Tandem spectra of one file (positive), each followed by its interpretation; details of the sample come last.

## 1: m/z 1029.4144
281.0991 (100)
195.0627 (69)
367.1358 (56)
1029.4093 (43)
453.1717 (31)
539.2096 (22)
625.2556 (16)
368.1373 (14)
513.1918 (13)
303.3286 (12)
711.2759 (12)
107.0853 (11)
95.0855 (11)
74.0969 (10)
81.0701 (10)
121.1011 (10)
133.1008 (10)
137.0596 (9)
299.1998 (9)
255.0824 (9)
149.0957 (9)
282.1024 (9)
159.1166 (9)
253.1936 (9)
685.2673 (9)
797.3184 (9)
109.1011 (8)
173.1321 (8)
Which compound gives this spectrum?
Likely formula C46H70O24 ([M+Na]+, ion C46H70NaO24+). Retention 9.3 min.
Annotated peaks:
- 81.0701 C6H9+
- 95.0855 C7H11+
- 107.0853 C8H11+
- 109.1011 C8H13+
- 137.0596 C8H9O2+
- 149.0957 C10H13O+
- 195.0627 C8H12NaO4+
- 281.0991 C12H18NaO6+
- 299.1998 C20H27O2+
- 367.1358 C16H24NaO8+
- 513.1918 C31H29O7+
- 625.2556 C23H45O19+
- 685.2673 C30H46NaO16+
- 797.3184 C36H54NaO18+
- 1029.4093 C46H70NaO24+ (precursor)
Chance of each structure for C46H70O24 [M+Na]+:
- CC(=O)OC(C)CC(=O)OC(C)CC(=O)OC(C)CC(=O)OC(C)CC(=O)OC(C)CC(=O)OC(C)CC(=O)OC(C)CC(=O)OC(C)CC(=O)OC(C)CC(=O)OC(C)CC(=O)OC(C)CC(=O)O (in silico) 22%
- something else 78%

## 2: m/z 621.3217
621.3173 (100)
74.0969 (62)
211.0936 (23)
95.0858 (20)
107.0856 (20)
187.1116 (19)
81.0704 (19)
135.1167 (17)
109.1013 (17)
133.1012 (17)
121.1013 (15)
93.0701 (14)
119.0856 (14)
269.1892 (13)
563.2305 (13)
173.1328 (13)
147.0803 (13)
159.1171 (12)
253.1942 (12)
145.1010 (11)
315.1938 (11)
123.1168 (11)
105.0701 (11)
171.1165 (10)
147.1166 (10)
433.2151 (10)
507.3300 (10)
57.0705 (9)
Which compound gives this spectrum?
Low-mass fragments fit 123.1168 C9H15+, 119.0856 C9H11+, 109.1013 C8H13+, 107.0856 C8H11+, 105.0701 C8H9+, 95.0858 C7H11+, 93.0701 C7H9+, 81.0704 C6H9+, 74.0969 C4H12N+. Retention 9.4 min.

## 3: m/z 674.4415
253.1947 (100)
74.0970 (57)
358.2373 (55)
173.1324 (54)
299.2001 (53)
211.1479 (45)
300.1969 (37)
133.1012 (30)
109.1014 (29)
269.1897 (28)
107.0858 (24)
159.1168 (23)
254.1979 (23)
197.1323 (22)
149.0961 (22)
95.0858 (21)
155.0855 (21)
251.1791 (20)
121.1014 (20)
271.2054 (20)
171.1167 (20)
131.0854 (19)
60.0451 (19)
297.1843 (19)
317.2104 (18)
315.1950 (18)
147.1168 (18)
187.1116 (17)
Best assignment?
Ion formula probably C42H60NO6+. Another ion of the same compound would help confirm this. Retention 9.4 min.
Annotated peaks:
- 60.0451 C2H6NO+
- 74.0970 C4H12N+
- 95.0858 C7H11+
- 107.0858 C8H11+
- 109.1014 C8H13+
- 149.0961 C10H13O+
- 155.0855 C12H11+
- 187.1116 C13H15O+
- 197.1323 C15H17+
- 211.1479 C16H19+
- 251.1791 C19H23+
- 253.1947 C19H25+
- 269.1897 C19H25O+
- 271.2054 C19H27O+
- 297.1843 C20H25O2+
- 299.2001 C20H27O2+
- 300.1969 C19H26NO2+
- 315.1950 C20H27O3+
- 317.2104 C20H29O3+
- 358.2373 C22H32NO3+

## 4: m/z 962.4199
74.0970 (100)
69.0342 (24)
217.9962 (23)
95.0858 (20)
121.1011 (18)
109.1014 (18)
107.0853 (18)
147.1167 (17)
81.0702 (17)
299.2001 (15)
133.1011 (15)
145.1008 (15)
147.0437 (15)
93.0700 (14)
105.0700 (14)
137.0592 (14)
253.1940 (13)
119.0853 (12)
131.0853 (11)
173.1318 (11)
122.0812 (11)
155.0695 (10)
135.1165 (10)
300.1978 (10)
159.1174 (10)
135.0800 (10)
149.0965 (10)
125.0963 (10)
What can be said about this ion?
Low-mass fragments fit 149.0965 C10H13O+, 125.0963 C8H13O+, 122.0812 C4H12NO3+, 119.0853 C9H11+, 109.1014 C8H13+, 107.0853 C8H11+, 105.0700 C8H9+, 95.0858 C7H11+, 93.0700 C7H9+, 81.0702 C6H9+. Retention 9.4 min.

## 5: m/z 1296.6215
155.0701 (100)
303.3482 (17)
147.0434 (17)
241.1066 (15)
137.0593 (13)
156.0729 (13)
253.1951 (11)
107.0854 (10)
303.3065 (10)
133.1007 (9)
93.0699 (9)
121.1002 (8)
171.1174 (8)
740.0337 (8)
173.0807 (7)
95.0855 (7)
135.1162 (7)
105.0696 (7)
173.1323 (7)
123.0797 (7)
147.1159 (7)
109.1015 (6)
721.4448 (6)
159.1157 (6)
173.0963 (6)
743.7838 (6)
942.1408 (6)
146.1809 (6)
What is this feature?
Low-mass fragments fit 173.0807 C8H13O4+, 155.0701 C8H11O3+, 109.1015 C8H13+, 107.0854 C8H11+, 105.0696 C8H9+, 95.0855 C7H11+, 93.0699 C7H9+. Retention 9.4 min.

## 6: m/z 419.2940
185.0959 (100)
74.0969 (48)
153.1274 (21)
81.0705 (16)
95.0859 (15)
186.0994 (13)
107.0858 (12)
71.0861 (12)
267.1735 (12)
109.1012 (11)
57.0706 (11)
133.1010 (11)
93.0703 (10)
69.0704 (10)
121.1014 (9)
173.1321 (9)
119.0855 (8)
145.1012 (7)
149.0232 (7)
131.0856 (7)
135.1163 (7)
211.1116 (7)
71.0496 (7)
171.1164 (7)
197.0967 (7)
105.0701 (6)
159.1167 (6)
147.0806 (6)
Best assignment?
Ion formula probably C29H39O2+. Another ion of the same compound would help confirm this. Retention 9.4 min.
Annotated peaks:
- 57.0706 C4H9+
- 69.0704 C5H9+
- 71.0496 C4H7O+
- 71.0861 C5H11+
- 81.0705 C6H9+
- 93.0703 C7H9+
- 95.0859 C7H11+
- 105.0701 C8H9+
- 107.0858 C8H11+
- 109.1012 C8H13+
- 119.0855 C9H11+
- 147.0806 C10H11O+
- 153.1274 C10H17O+
- 185.0959 C13H13O+
- 197.0967 C14H13O+
- 211.1116 C15H15O+
- 267.1735 C19H23O+

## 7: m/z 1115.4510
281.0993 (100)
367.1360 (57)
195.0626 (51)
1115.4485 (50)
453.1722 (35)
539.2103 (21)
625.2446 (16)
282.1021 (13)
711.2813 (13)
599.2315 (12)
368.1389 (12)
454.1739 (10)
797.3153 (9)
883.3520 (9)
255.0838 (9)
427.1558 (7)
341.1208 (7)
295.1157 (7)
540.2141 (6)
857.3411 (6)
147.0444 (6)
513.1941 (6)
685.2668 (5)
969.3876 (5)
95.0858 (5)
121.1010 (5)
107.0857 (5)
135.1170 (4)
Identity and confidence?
Likely formula C50H76O26 ([M+Na]+, ion C50H76NaO26+). Retention 9.4 min.
Annotated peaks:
- 95.0858 C7H11+
- 107.0857 C8H11+
- 147.0444 C9H7O2+
- 195.0626 C8H12NaO4+
- 255.0838 C10H16NaO6+
- 281.0993 C12H18NaO6+
- 295.1157 C13H20NaO6+
- 341.1208 C14H22NaO8+
- 367.1360 C16H24NaO8+
- 453.1722 C20H30NaO10+
- 513.1941 C22H34NaO12+
- 685.2668 C30H46NaO16+
- 797.3153 C27H57O26+
- 857.3411 C38H58NaO20+
- 1115.4485 C50H76NaO26+ (precursor)
Chance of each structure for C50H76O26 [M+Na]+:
- CC(=O)OC(C)CC(=O)OC(C)CC(=O)OC(C)CC(=O)OC(C)CC(=O)OC(C)CC(=O)OC(C)CC(=O)OC(C)CC(=O)OC(C)CC(=O)OC(C)CC(=O)OC(C)CC(=O)OC(C)CC(=O)OC(C)CC(=O)O (in silico) 15%
- something else 85%

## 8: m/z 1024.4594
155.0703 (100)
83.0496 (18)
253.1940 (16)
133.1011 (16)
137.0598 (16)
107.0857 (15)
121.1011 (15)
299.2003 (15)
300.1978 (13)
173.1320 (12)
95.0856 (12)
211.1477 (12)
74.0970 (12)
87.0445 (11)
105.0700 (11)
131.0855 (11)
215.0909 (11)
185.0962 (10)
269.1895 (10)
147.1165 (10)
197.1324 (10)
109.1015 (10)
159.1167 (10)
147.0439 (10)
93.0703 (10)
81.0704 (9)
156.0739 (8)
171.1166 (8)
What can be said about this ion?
Likely formula C46H70O24 ([M+NH4]+, ion C46H74NO24+). Another ion of the same compound would help confirm this. Retention 9.3 min.
Annotated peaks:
- 81.0704 C6H9+
- 83.0496 C5H7O+
- 87.0445 C4H7O2+
- 93.0703 C7H9+
- 95.0856 C7H11+
- 105.0700 C8H9+
- 107.0857 C8H11+
- 109.1015 C8H13+
- 137.0598 C8H9O2+
- 147.0439 C9H7O2+
- 155.0703 C8H11O3+
- 185.0962 C13H13O+
- 197.1324 C15H17+
- 211.1477 C16H19+
- 215.0909 C10H15O5+
- 269.1895 C19H25O+
- 299.2003 C20H27O2+

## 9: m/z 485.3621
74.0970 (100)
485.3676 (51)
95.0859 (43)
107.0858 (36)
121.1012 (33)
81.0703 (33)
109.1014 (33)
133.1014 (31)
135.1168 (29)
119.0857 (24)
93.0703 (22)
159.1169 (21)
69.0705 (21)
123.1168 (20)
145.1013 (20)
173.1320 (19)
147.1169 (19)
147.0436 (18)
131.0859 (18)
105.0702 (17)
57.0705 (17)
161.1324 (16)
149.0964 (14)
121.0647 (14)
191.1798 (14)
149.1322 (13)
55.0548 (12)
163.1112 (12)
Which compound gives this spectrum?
Low-mass fragments fit 161.1324 C12H17+, 149.1322 C11H17+, 149.0964 C10H13O+, 123.1168 C9H15+, 121.0647 C8H9O+, 119.0857 C9H11+, 109.1014 C8H13+, 107.0858 C8H11+, 105.0702 C8H9+, 95.0859 C7H11+, 93.0703 C7H9+, 81.0703 C6H9+. Retention 9.3 min.

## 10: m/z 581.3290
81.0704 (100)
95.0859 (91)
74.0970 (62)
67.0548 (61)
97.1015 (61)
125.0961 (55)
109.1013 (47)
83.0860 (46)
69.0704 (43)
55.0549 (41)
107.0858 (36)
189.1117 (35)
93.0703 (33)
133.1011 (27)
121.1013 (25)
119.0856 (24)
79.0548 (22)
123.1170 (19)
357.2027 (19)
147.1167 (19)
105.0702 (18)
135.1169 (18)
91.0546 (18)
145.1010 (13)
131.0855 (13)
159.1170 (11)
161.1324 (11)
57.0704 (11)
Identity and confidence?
Low-mass fragments fit 161.1324 C12H17+, 125.0961 C8H13O+, 123.1170 C9H15+, 119.0856 C9H11+, 109.1013 C8H13+, 107.0858 C8H11+, 105.0702 C8H9+, 97.1015 C7H13+, 95.0859 C7H11+, 93.0703 C7H9+, 91.0546 C7H7+, 83.0860 C6H11+, 81.0704 C6H9+. Possible markers: 91.0546 (benzyl or tropylium). Retention 9.4 min.

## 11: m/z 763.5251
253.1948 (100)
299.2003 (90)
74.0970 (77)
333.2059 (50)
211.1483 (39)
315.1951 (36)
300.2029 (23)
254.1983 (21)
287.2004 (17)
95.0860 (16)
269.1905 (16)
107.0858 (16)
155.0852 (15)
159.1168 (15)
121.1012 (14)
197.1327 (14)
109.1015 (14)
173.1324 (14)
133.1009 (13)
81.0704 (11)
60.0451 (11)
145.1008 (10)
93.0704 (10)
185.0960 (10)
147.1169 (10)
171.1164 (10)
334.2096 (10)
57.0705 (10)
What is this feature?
Low-mass fragments fit 155.0852 C12H11+, 109.1015 C8H13+, 107.0858 C8H11+, 95.0860 C7H11+. Retention 9.3 min.

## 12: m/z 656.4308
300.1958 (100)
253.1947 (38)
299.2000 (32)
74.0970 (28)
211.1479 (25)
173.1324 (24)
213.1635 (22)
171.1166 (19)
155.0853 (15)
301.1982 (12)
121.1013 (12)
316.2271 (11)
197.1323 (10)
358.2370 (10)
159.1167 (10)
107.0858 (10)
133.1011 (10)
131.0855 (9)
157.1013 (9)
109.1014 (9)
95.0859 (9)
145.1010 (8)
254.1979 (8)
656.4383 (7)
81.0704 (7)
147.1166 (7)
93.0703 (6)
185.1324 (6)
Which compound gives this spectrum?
Candidate ion formulas, none certain: C42H58NO5+ 0.61. Assuming C42H58NO5+: fragments: 358.2370 C22H32NO3+, 316.2271 C20H30NO2+, 300.1958 C19H26NO2+, 299.2000 C20H27O2+, 253.1947 C19H25+, 213.1635 C16H21+, 211.1479 C16H19+, 197.1323 C15H17+, 185.1324 C14H17+, 157.1013 C12H13+, 155.0853 C12H11+, 109.1014 C8H13+, 107.0858 C8H11+, 95.0859 C7H11+, 93.0703 C7H9+, 81.0704 C6H9+, 74.0970 C4H12N+. Retention 9.4 min.

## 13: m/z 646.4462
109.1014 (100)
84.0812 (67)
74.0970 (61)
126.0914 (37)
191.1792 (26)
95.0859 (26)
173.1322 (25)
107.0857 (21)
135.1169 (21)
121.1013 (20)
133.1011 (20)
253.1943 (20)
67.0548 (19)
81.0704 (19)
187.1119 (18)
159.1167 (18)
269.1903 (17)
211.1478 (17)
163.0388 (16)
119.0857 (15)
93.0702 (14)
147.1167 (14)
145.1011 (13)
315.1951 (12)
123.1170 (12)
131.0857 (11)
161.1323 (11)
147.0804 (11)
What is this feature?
Ion formula probably C41H60NO5+. Retention 9.3 min.
Annotated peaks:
- 67.0548 C5H7+
- 74.0970 C4H12N+
- 81.0704 C6H9+
- 84.0812 C5H10N+
- 93.0702 C7H9+
- 95.0859 C7H11+
- 107.0857 C8H11+
- 109.1014 C8H13+
- 119.0857 C9H11+
- 123.1170 C9H15+
- 126.0914 C7H12NO+
- 147.0804 C10H11O+
- 161.1323 C12H17+
- 163.0388 C9H7O3+
- 187.1119 C13H15O+
- 191.1792 C14H23+
- 211.1478 C16H19+
- 253.1943 C19H25+
- 269.1903 C19H25O+
- 315.1951 C20H27O3+
Chance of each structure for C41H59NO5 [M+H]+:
- CC1CC2(C)CCC(C)(C(=O)NC(Cc3ccccc3)C(=O)O)CC2(C)C2=CC(=O)C3C4(C)CCC(O)C(C)(C)C4CCC3(C)C21C 14%
- something else 86%

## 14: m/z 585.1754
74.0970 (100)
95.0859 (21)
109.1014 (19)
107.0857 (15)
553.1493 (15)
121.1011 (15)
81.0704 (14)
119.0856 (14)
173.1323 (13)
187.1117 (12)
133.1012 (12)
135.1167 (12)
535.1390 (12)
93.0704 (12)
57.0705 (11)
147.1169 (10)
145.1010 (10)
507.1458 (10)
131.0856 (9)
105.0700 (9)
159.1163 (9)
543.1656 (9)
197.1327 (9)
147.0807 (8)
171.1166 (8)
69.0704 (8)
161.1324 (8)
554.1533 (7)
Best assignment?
Neutral losses: CH4O to 553.1493. Low-mass fragments fit 161.1324 C12H17+, 119.0856 C9H11+, 109.1014 C8H13+, 107.0857 C8H11+, 105.0700 C8H9+, 95.0859 C7H11+, 93.0704 C7H9+, 81.0704 C6H9+, 69.0704 C5H9+. Retention 9.4 min.

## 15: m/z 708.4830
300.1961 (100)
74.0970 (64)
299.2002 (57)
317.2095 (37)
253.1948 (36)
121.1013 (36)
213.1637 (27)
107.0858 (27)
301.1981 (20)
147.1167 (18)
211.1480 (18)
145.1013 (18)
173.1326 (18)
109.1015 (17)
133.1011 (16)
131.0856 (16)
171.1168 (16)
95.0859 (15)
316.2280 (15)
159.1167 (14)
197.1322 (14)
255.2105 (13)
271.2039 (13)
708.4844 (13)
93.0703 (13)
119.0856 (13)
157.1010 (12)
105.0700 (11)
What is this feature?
Low-mass fragments fit 157.1010 C12H13+, 119.0856 C9H11+, 109.1015 C8H13+, 107.0858 C8H11+, 105.0700 C8H9+, 95.0859 C7H11+, 93.0703 C7H9+. Retention 9.3 min.

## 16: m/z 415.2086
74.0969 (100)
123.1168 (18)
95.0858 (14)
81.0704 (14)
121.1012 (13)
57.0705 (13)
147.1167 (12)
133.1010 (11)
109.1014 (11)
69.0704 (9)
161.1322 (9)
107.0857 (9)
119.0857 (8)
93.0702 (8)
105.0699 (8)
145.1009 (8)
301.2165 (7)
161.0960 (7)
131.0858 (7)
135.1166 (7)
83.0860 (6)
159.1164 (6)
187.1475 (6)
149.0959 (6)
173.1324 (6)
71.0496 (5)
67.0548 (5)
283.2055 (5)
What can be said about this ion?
Likely formula C22H32O6 ([M+Na]+, ion C22H32NaO6+). Retention 9.4 min.
Annotated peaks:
- 57.0705 C4H9+
- 67.0548 C5H7+
- 69.0704 C5H9+
- 71.0496 C4H7O+
- 81.0704 C6H9+
- 83.0860 C6H11+
- 93.0702 C7H9+
- 95.0858 C7H11+
- 105.0699 C8H9+
- 107.0857 C8H11+
- 109.1014 C8H13+
- 119.0857 C9H11+
- 123.1168 C9H15+
- 149.0959 C10H13O+
- 161.0960 C11H13O+
- 161.1322 C12H17+
- 187.1475 C14H19+
- 283.2055 C20H27O+
- 301.2165 C20H29O2+

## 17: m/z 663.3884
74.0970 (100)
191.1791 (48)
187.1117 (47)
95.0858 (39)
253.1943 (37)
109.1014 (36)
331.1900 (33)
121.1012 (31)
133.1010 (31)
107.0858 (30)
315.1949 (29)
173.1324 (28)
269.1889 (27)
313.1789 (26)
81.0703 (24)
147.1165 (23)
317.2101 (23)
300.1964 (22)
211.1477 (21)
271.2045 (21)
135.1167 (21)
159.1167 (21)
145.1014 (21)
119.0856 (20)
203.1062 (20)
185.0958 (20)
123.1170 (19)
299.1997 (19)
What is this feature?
Low-mass fragments fit 123.1170 C9H15+, 119.0856 C9H11+, 109.1014 C8H13+, 107.0858 C8H11+, 95.0858 C7H11+, 81.0703 C6H9+. Retention 9.4 min.

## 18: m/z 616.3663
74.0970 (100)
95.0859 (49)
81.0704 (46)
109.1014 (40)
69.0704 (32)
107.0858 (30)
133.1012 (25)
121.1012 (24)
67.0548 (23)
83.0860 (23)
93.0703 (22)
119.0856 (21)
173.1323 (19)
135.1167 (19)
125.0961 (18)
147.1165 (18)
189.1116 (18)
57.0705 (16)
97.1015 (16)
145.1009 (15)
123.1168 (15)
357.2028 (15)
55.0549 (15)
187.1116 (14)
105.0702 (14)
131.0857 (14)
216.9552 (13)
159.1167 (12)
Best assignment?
Low-mass fragments fit 125.0961 C8H13O+, 123.1168 C9H15+, 119.0856 C9H11+, 109.1014 C8H13+, 107.0858 C8H11+, 105.0702 C8H9+, 97.1015 C7H13+, 95.0859 C7H11+, 93.0703 C7H9+, 83.0860 C6H11+, 81.0704 C6H9+. Retention 9.4 min.

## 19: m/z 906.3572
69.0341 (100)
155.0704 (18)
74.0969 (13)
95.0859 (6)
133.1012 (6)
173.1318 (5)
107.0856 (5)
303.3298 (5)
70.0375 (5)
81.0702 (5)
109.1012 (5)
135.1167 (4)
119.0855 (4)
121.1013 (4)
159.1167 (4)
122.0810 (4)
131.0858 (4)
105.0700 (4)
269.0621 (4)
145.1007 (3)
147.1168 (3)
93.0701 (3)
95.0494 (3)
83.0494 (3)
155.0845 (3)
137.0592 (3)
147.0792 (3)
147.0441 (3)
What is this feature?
Low-mass fragments fit 155.0704 C8H11O3+, 109.1012 C8H13+, 107.0856 C8H11+, 95.0859 C7H11+, 81.0702 C6H9+, 74.0969 C4H12N+. Retention 9.4 min.

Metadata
Source given for the study: environmental samples
Mass spectrometer: Q Exactive HF
Preparation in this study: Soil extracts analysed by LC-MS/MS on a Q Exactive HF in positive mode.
Method: positive mode LC-MS/MS, Q Exactive HF
Material: forest soil
Setting: forest
Project: Tuebingen Forest Soil Meta-Metabolome
